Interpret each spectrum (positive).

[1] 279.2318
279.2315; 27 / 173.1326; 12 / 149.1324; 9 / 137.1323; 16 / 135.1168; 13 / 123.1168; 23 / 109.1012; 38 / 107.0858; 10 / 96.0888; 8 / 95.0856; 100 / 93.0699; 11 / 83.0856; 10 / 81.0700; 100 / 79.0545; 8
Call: Probably FA 18:3, C18H30O2, as [M+H]+. Eluted at 6.1 min.
Peak formulas, by exact mass: 79.0545 = C6H7+ | 81.0700 = C6H9+ | 83.0856 = C6H11+ | 93.0699 = C7H9+ | 95.0856 = C7H11+ | 107.0858 = C8H11+ | 109.1012 = C8H13+ | 123.1168 = C9H15+ | 135.1168 = C10H15+ | 137.1323 = C10H17+ | 149.1324 = C11H17+ | 279.2315 = C18H31O2+ precursor

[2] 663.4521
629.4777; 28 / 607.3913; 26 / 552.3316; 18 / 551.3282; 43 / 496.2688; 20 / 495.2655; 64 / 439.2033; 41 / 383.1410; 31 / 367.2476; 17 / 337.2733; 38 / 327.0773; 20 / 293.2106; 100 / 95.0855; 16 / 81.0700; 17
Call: Likely formula C42H63O4P ([M+H]+, ion C42H64O4P+). Eluted at 6.1 min.
Peak formulas, by exact mass: 81.0700 = C6H9+ | 95.0855 = C7H11+ | 327.0773 = C18H16O4P+ | 383.1410 = C22H24O4P+ | 439.2033 = C26H32O4P+ | 495.2655 = C30H40O4P+ | 551.3282 = C34H48O4P+ | 607.3913 = C38H56O4P+ (C4H8 lost)
Structure candidates for C42H63O4P [M+H]+, most likely first: Tris(2,4-di-tert-butylphenyl)phosphate, CC(C)(C)c1ccc(OP(=O)(Oc2ccc(C(C)(C)C)cc2C(C)(C)C)Oc2ccc(C(C)(C)C)cc2C(C)(C)C)c(C(C)(C)C)c1: 23% | tris(2,6-ditert-butylphenyl) phosphate, CC(C)(C)c1cccc(C(C)(C)C)c1OP(=O)(Oc1c(C(C)(C)C)cccc1C(C)(C)C)Oc1c(C(C)(C)C)cccc1C(C)(C)C: 6% | none of these: 71%

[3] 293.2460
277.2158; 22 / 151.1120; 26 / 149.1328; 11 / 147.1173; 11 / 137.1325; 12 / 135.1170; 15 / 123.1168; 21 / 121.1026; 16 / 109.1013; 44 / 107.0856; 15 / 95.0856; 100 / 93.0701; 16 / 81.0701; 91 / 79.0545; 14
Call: Tentatively the lipid FA 18:3 methyl ester (C19H32O2, [M+H]+). Eluted at 6.1 min.
Peak formulas, by exact mass: 79.0545 = C6H7+ | 81.0701 = C6H9+ | 93.0701 = C7H9+ | 95.0856 = C7H11+ | 107.0856 = C8H11+ | 109.1013 = C8H13+ | 123.1168 = C9H15+ | 135.1170 = C10H15+ | 137.1325 = C10H17+ | 147.1173 = C11H15+ | 149.1328 = C11H17+ | 151.1120 = C10H15O+ | 277.2158 = C18H29O2+ (CH4 lost)

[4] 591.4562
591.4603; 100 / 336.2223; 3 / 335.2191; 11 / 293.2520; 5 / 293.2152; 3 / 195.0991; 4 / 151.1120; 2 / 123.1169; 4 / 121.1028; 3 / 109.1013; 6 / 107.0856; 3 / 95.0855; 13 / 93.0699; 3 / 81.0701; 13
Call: Ion formula probably C34H64NaO6+. Eluted at 6.2 min.
Peak formulas, by exact mass: 81.0701 = C6H9+ | 93.0699 = C7H9+ | 95.0855 = C7H11+ | 107.0856 = C8H11+ | 109.1013 = C8H13+ | 123.1169 = C9H15+ | 151.1120 = C10H15O+ | 195.0991 = C9H16NaO3+ | 335.2191 = C18H32NaO4+ | 591.4603 = C34H64NaO6+ precursor

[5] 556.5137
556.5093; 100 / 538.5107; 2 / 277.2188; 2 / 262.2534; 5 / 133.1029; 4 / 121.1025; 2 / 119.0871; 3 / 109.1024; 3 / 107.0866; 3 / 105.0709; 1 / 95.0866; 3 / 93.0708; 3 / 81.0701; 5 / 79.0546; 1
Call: By mass alone: 107.0866 C8H11+, 105.0709 C8H9+, 93.0708 C7H9+, 81.0701 C6H9+, 79.0546 C6H7+. Eluted at 6.2 min.

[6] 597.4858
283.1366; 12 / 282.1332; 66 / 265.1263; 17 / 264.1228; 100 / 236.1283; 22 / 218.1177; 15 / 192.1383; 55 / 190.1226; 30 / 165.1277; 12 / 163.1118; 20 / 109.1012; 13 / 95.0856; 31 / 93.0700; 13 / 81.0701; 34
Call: Composition C39H65O4+; not identified further. This scan alone may not settle the call. Some main peaks are unassigned, so the spectrum may be mixed. Eluted at 6.2 min.

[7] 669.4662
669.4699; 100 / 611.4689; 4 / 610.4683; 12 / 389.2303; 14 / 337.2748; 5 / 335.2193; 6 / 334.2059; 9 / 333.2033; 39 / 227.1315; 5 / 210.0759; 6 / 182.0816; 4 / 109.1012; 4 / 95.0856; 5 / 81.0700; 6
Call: By mass alone: 109.1012 C8H13+, 95.0856 C7H11+, 81.0700 C6H9+. Eluted at 6.2 min.

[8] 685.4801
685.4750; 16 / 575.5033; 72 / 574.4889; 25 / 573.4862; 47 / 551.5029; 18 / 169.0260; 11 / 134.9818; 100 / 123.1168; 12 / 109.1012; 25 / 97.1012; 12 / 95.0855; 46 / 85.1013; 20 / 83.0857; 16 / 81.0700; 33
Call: Likely formula C36H71O8P ([M+Na]+, ion C36H71NaO8P+). Eluted at 6.2 min.
Peak formulas, by exact mass: 81.0700 = C6H9+ | 83.0857 = C6H11+ | 85.1013 = C6H13+ | 95.0855 = C7H11+ | 97.1012 = C7H13+ | 109.1012 = C8H13+ | 123.1168 = C9H15+ | 134.9818 = CH5NaO4P+ | 573.4862 = C35H66NaO4+ | 575.5033 = C35H68NaO4+ | 685.4750 = C36H71NaO8P+ precursor
Structure candidates for C36H71O8P [M+Na]+, most likely first: CCCCCCCCCCCCCCCC(=O)OCC(COP(=O)(O)OC)OC(=O)CCCCCCCCCCCCCCC: 30% | CCCCCCCCCCCCCCCCC(=O)OC(COC(=O)CCCCCCCCCCCCCC)COP(=O)(O)OC: 5% | CCCCCCCCCCCCCCCCCCCC(=O)OC(COC(=O)CCCCCCCCCCC)COP(=O)(O)OC: 4% | CCCCCCCCCCCCCCCCCC(=O)OC(COC(=O)CCCCCCCCCCCCC)COP(=O)(O)OC: 4% | CCCCCCCCCCCCCCCCCCC(=O)OC(COC(=O)CCCCCCCCCCCC)COP(=O)(O)OC: 3% | none of these: 54%

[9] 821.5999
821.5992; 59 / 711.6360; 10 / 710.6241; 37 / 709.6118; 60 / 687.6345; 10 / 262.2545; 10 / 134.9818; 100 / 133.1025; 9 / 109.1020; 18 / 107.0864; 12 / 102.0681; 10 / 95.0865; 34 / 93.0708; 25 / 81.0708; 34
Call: By mass alone: 109.1020 C8H13+, 107.0864 C8H11+, 95.0865 C7H11+, 93.0708 C7H9+, 81.0708 C6H9+. Eluted at 6.2 min.

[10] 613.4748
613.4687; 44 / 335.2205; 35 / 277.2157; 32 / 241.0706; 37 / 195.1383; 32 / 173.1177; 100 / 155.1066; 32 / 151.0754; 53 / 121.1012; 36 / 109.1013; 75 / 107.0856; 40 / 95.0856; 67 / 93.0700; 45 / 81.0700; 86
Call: By mass alone: 173.1177 C9H17O3+, 121.1012 C9H13+, 109.1013 C8H13+, 107.0856 C8H11+, 95.0856 C7H11+, 93.0700 C7H9+, 81.0700 C6H9+. Eluted at 6.2 min.

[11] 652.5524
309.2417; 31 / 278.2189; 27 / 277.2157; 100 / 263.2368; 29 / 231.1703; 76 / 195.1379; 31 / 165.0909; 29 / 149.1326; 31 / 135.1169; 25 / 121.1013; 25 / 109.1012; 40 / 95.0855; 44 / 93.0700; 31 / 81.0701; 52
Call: By mass alone: 149.1326 C11H17+, 135.1169 C10H15+, 121.1013 C9H13+, 109.1012 C8H13+, 95.0855 C7H11+, 93.0700 C7H9+, 81.0701 C6H9+. Eluted at 6.2 min.

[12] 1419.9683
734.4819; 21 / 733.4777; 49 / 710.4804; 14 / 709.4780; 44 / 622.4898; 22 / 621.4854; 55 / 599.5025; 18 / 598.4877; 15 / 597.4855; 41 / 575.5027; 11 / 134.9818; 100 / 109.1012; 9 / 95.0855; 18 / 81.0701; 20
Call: By mass alone: 109.1012 C8H13+, 95.0855 C7H11+, 81.0701 C6H9+. Eluted at 6.2 min.

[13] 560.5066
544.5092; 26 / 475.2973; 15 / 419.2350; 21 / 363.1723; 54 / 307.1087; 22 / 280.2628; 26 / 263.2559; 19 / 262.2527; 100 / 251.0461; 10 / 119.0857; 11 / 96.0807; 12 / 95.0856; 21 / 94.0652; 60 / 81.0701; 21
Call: Likely formula C36H65NO3 ([M+H]+, ion C36H66NO3+). Eluted at 6.2 min.
Peak formulas, by exact mass: 81.0701 = C6H9+ | 94.0652 = C6H8N+ | 95.0856 = C7H11+ | 96.0807 = C6H10N+ | 119.0857 = C9H11+ | 262.2527 = C18H32N+ | 280.2628 = C18H34NO+

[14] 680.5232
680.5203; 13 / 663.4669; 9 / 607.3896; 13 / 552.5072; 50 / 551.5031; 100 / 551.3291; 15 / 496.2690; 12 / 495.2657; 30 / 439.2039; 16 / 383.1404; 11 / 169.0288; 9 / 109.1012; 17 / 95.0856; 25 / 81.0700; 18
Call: [M+NH4]+ of C36H71O8P; a weak lead is CCCCCCCCCCCCCCCC(=O)OCC(COP(=O)(O)OC)OC(=O)CCCCCCCCCCCCCCC or something close to it. Eluted at 6.3 min.
Peak formulas, by exact mass: 81.0700 = C6H9+ | 95.0856 = C7H11+ | 109.1012 = C8H13+ | 551.5031 = C35H67O4+ | 680.5203 = C36H75NO8P+ precursor
Structure candidates for C36H71O8P [M+NH4]+, most likely first: CCCCCCCCCCCCCCCC(=O)OCC(COP(=O)(O)OC)OC(=O)CCCCCCCCCCCCCCC: 52% | CCCCCCCCCCCCCCCCC(=O)OC(COC(=O)CCCCCCCCCCCCCC)COP(=O)(O)OC: 3% | none of these: 45%

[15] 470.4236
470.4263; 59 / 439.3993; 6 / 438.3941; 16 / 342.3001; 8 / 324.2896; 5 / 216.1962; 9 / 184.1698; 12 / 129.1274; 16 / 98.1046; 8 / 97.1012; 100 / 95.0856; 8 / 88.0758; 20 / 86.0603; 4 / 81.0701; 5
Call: By mass alone: 97.1012 C7H13+, 95.0856 C7H11+, 88.0758 C4H10NO+. Eluted at 6.3 min.

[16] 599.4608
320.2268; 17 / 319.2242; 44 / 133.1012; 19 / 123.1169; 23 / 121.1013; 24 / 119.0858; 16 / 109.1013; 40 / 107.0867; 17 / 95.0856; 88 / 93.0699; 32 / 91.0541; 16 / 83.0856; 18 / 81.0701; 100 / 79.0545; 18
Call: Ion formula probably C36H64NaO5+. This ion alone may not settle the call. Eluted at 6.3 min.
Peak formulas, by exact mass: 79.0545 = C6H7+ | 81.0701 = C6H9+ | 83.0856 = C6H11+ | 91.0541 = C7H7+ | 93.0699 = C7H9+ | 95.0856 = C7H11+ | 109.1013 = C8H13+ | 119.0858 = C9H11+ | 121.1013 = C9H13+ | 123.1169 = C9H15+ | 133.1012 = C10H13+ | 319.2242 = C18H32NaO3+

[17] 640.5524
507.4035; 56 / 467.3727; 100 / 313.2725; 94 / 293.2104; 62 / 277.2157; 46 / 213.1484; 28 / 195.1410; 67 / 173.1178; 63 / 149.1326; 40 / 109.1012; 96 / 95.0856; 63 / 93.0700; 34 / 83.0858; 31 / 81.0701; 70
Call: Candidate ion formulas, none certain: C38H74NO6+ (score 0.56, explains 67%). Top candidate: [M+NH4]+ of C38H70O6. Assuming C38H74NO6+: main product ions: 467.3727 C28H51O5+, 313.2725 C19H37O3+, 293.2104 C18H29O3+, 277.2157 C18H29O2+, 213.1484 C12H21O3+, 173.1178 C9H17O3+, 149.1326 C11H17+, 109.1012 C8H13+, 95.0856 C7H11+, 93.0700 C7H9+, 83.0858 C6H11+, 81.0701 C6H9+. Eluted at 6.3 min.

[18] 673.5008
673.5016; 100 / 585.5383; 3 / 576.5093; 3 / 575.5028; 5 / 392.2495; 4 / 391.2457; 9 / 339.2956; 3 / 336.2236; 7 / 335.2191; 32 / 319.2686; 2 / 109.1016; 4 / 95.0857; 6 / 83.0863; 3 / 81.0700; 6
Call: Ion formula probably C39H70NaO7+. Eluted at 6.3 min.
Peak formulas, by exact mass: 81.0700 = C6H9+ | 83.0863 = C6H11+ | 95.0857 = C7H11+ | 109.1016 = C8H13+ | 335.2191 = C18H32NaO4+ | 391.2457 = C21H36NaO5+ | 673.5016 = C39H70NaO7+ precursor

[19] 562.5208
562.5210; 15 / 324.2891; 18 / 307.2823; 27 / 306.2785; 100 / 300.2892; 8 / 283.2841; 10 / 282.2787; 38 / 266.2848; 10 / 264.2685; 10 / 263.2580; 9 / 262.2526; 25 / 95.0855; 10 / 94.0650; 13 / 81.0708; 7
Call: Probably Cer 36:3;O2, C36H67NO3, as [M+H]+. Eluted at 6.3 min.
Peak formulas, by exact mass: 81.0708 = C6H9+ | 94.0650 = C6H8N+ | 95.0855 = C7H11+ | 262.2526 = C18H32N+ | 264.2685 = C18H34N+ | 266.2848 = C18H36N+ | 282.2787 = C18H36NO+ | 300.2892 = C18H38NO2+ | 306.2785 = C20H36NO+ | 324.2891 = C20H38NO2+ | 562.5210 = C36H68NO3+ precursor

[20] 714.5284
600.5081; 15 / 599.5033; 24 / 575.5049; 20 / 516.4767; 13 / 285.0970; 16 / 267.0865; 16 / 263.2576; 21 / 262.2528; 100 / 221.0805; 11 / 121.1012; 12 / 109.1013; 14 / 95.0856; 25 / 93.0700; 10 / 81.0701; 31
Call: Tentatively the lipid HexCer 37:6;O2 (C43H73NO8, [M+H-H2O]+). Eluted at 6.4 min.
Peak formulas, by exact mass: 81.0701 = C6H9+ | 93.0700 = C7H9+ | 95.0856 = C7H11+ | 109.1013 = C8H13+ | 121.1012 = C9H13+ | 221.0805 = C12H13O4+ | 262.2528 = C18H32N+ | 267.0865 = C13H15O6+ | 285.0970 = C13H17O7+ | 516.4767 = C34H62NO2+ | 575.5049 = C37H67O4+ | 599.5033 = C39H67O4+ | 600.5081 = C39H68O4+•

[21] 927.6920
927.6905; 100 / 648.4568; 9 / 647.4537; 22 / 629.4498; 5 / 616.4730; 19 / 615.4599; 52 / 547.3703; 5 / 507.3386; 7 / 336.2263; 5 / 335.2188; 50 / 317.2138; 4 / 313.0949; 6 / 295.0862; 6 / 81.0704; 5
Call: By mass alone: 81.0704 C6H9+. Eluted at 6.4 min.

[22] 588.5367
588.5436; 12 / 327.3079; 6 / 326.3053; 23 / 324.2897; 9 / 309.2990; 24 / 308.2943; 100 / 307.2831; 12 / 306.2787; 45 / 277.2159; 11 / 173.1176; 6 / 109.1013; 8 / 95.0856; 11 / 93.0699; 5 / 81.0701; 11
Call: Likely formula C38H69NO3 ([M+H]+, ion C38H70NO3+). Eluted at 6.4 min.
Peak formulas, by exact mass: 81.0701 = C6H9+ | 93.0699 = C7H9+ | 95.0856 = C7H11+ | 109.1013 = C8H13+ | 173.1176 = C9H17O3+ | 277.2159 = C18H29O2+ | 306.2787 = C20H36NO+ | 308.2943 = C20H38NO+ | 324.2897 = C20H38NO2+ | 326.3053 = C20H40NO2+
Structure candidates for C38H69NO3 [M+H]+, most likely first: CCCCCC=CCC=CCCCCCCCC(=O)NCCOC(=O)CCCCCCCC=CCCCCCCCC (in silico): 14% | none of these: 86%

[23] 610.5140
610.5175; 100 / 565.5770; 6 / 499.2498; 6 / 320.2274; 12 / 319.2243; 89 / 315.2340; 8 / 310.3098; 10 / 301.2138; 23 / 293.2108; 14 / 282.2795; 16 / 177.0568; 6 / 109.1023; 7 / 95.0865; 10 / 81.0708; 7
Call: Likely formula C38H69NO3 ([M+Na]+, ion C38H69NNaO3+). This ion alone may not settle the call. Eluted at 6.4 min.
Peak formulas, by exact mass: 81.0708 = C6H9+ | 95.0865 = C7H11+ | 282.2795 = C18H36NO+ | 293.2108 = C18H29O3+ | 301.2138 = C18H30NaO2+ | 310.3098 = C20H40NO+ | 319.2243 = C18H32NaO3+ | 610.5175 = C38H69NNaO3+ precursor

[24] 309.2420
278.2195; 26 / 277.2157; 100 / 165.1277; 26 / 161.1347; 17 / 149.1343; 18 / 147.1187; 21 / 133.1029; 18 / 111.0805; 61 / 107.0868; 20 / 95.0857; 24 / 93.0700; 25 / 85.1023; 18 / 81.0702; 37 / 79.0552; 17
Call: Candidate ion formulas, none certain: C19H33O3+ (score 0.66, explains 48%). Assuming C19H33O3+: assigned ions: 277.2157 C18H29O2+, 165.1277 C11H17O+, 111.0805 C7H11O+, 95.0857 C7H11+, 93.0700 C7H9+, 81.0702 C6H9+, 79.0552 C6H7+. Precursor loses CH4O to 277.2157. Eluted at 6.4 min.

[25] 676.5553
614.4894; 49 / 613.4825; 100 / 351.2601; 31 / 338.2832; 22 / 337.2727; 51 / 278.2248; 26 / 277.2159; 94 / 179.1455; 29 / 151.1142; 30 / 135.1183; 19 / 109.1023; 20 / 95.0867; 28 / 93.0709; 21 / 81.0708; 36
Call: Ion formula probably C41H74NO6+. Eluted at 6.4 min.
Peak formulas, by exact mass: 81.0708 = C6H9+ | 93.0709 = C7H9+ | 277.2159 = C18H29O2+ | 278.2248 = C18H30O2+• | 337.2727 = C21H37O3+ | 338.2832 = C24H36N+ | 613.4825 = C39H65O5+ (C2H9NO lost) | 614.4894 = C39H66O5+•

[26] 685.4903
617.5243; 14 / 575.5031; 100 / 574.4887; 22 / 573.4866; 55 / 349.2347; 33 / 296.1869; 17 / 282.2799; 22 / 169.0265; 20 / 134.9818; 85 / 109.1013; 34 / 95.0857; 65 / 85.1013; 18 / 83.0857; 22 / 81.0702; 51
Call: By mass alone: 109.1013 C8H13+, 95.0857 C7H11+, 85.1013 C6H13+, 83.0857 C6H11+, 81.0702 C6H9+. Eluted at 6.4 min.

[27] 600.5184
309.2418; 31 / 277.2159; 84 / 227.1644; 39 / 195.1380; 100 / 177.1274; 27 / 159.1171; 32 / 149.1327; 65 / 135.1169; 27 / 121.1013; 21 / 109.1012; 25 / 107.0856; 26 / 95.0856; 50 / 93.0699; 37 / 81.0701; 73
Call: Likely formula C35H66O6 ([M+NH4]+, ion C35H70NO6+). This scan alone may not settle the call. Eluted at 6.5 min.
Peak formulas, by exact mass: 81.0701 = C6H9+ | 93.0699 = C7H9+ | 95.0856 = C7H11+ | 107.0856 = C8H11+ | 109.1012 = C8H13+ | 121.1013 = C9H13+ | 135.1169 = C10H15+ | 149.1327 = C11H17+ | 159.1171 = C12H15+ | 177.1274 = C12H17O+ | 195.1380 = C12H19O2+ | 227.1644 = C13H23O3+ | 277.2159 = C18H29O2+ | 309.2418 = C19H33O3+

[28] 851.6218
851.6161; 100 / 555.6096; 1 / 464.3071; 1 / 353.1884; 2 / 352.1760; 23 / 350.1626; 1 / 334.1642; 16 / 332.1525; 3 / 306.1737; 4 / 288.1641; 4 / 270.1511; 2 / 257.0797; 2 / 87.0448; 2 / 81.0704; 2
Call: By mass alone: 87.0448 C4H7O2+, 81.0704 C6H9+. Eluted at 6.6 min.

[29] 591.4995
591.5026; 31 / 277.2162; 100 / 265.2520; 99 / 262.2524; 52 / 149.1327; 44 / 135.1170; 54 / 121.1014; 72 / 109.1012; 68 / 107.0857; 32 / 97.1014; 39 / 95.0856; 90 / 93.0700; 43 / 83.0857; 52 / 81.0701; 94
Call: By mass alone: 149.1327 C11H17+, 135.1170 C10H15+, 121.1014 C9H13+, 109.1012 C8H13+, 107.0857 C8H11+, 97.1014 C7H13+, 95.0856 C7H11+, 93.0700 C7H9+, 83.0857 C6H11+, 81.0701 C6H9+. Eluted at 6.6 min.

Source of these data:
Sample origin: Zea mays with Bacillus subtilis
MS platform: Q-Exactive
Preparation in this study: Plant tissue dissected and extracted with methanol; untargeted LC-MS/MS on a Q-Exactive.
Extract: methanol
Material: corn plant tissue
Treatment: Bacillus subtilis inoculation
Dataset: Corn-Bacillus Interaction V
